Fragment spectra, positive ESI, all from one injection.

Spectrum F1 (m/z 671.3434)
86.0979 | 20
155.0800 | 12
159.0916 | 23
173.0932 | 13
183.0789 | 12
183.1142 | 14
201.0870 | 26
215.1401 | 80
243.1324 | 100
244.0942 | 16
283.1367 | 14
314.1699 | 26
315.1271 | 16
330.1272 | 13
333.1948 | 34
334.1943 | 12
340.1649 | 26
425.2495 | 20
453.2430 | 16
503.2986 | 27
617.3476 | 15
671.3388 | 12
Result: Small ions: 159.0916 C10H11N2+. Often a marker: 159.0916 (tryptophan immonium); isomers are possible. tR 200 s.

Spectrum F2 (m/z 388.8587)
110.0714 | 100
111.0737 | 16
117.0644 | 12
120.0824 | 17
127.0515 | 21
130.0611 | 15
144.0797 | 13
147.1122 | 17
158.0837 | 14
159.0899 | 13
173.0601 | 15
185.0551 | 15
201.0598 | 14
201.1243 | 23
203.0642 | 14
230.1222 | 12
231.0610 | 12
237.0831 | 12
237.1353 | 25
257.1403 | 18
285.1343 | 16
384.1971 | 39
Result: Small ions: 147.1122 C6H15N2O2+. tR 207 s.

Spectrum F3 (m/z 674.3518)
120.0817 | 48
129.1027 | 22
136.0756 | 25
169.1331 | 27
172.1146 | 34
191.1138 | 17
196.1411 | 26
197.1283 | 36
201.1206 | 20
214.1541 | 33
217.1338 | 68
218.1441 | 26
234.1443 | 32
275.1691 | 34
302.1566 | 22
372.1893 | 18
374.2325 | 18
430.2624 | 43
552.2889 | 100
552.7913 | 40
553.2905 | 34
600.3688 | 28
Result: Small ions: 129.1027 C6H13N2O+, 120.0817 C8H10N+. Often a marker: 120.0817 (phenylalanine immonium); isomers are possible. tR 218 s.

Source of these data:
Source: Mus musculus
MS platform: impact
Extract: methanol-water (1:1)
Material: caecum tissue
Method: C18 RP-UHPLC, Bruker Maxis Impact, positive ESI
Health: healthy
Title: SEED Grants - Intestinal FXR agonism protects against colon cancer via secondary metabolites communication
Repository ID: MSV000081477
